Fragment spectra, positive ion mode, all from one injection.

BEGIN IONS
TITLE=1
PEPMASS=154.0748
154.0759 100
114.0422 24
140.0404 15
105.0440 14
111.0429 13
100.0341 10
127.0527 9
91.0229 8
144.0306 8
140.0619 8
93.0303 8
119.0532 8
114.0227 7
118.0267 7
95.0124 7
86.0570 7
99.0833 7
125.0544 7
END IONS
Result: Low-mass fragments fit 95.0124 C5H3O2+. No confident formula. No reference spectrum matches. RT 0.7 min.

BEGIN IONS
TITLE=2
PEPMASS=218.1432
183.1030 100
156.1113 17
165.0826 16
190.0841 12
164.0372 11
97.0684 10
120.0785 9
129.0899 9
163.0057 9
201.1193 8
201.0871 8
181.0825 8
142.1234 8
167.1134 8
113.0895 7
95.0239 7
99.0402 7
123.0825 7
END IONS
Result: No confident formula. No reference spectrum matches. RT 1.2 min.

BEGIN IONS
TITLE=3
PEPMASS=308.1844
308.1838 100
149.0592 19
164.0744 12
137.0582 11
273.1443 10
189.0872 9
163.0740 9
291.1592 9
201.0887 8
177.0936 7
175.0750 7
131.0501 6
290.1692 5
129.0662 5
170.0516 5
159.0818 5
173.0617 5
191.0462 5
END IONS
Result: Low-mass fragments fit 129.0662 C5H9N2O2+. No confident formula. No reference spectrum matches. RT 2.5 min.

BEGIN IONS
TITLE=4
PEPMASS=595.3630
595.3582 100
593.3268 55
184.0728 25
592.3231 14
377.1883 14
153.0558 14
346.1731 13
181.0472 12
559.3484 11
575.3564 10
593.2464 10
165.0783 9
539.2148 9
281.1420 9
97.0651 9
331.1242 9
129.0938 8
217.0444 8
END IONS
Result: Losses from the precursor: HF to 575.3564. Low-mass fragments fit 97.0651 C6H9O+. No confident formula. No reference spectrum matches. RT 3.6 min.

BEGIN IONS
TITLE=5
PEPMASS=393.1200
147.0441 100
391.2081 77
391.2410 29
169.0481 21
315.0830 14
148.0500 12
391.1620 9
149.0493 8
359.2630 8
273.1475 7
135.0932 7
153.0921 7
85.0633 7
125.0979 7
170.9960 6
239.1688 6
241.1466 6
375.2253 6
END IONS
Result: No confident formula. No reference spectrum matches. RT 3.9 min.

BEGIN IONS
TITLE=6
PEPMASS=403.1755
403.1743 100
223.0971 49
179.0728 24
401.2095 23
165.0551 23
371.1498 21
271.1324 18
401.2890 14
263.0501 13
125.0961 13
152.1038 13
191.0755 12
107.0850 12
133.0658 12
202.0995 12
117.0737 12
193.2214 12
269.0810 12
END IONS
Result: Best ion formula, uncertain: C22H27O7+. RT 4.5 min.

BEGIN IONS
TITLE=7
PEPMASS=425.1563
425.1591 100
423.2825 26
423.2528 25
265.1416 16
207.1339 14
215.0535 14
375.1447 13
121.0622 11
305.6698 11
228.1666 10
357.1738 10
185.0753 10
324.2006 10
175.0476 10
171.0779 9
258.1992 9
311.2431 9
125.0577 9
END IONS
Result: Best ion formula, uncertain: C22H26NaO7+. This scan alone may not settle the call. RT 4.5 min.

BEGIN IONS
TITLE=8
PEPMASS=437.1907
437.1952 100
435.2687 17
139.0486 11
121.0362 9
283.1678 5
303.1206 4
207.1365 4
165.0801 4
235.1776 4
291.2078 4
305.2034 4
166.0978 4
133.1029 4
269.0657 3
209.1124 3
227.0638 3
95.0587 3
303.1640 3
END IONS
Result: No confident formula. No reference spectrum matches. RT 5.0 min.

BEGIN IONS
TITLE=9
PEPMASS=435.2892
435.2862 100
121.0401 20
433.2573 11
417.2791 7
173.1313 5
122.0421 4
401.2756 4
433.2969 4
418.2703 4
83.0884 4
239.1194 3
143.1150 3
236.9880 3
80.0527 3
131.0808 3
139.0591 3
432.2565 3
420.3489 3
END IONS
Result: Losses from the precursor: H2O to 417.2791. Low-mass fragments fit 131.0808 C5H11N2O2+. No confident formula. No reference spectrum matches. RT 5.1 min.

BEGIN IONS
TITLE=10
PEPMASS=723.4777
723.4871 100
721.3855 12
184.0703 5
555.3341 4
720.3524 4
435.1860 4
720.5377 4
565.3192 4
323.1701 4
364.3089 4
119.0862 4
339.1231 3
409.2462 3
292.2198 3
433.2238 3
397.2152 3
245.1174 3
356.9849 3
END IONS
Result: Low-mass fragments fit 119.0862 C9H11+. No confident formula. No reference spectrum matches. RT 5.2 min.

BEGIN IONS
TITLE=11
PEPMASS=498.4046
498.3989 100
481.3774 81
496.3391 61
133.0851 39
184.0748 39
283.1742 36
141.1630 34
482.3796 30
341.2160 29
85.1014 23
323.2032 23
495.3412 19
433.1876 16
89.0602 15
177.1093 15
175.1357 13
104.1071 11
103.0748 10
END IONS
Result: Losses from the precursor: NH3 to 481.3774. Low-mass fragments fit 141.1630 C10H21+, 104.1071 C5H14NO+, 89.0602 C4H9O2+, 85.1014 C6H13+. Possible markers: 89.0602 (polyethylene glycol unit). No confident formula. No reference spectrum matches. RT 6.1 min.

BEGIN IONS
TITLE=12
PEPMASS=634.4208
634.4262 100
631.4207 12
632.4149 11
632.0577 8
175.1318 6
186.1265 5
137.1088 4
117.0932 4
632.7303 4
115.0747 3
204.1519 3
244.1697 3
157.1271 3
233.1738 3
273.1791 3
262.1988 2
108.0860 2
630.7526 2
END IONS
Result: No confident formula. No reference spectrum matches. RT 7.2 min.

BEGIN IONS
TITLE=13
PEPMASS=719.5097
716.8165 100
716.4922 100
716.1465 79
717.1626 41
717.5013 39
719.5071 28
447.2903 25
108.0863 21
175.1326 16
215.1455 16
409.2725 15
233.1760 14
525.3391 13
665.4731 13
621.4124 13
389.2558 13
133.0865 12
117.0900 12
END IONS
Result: Low-mass fragments fit 133.0865 C6H13O3+. No confident formula. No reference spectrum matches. RT 9.9 min.

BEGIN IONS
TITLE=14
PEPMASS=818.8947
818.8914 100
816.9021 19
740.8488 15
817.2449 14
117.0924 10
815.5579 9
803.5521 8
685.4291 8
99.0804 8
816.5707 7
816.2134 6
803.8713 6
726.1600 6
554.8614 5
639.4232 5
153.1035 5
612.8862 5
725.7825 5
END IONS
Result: Losses from the precursor: C6H6 to 740.8488. Low-mass fragments fit 99.0804 C6H11O+. No confident formula. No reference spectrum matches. RT 10.1 min.
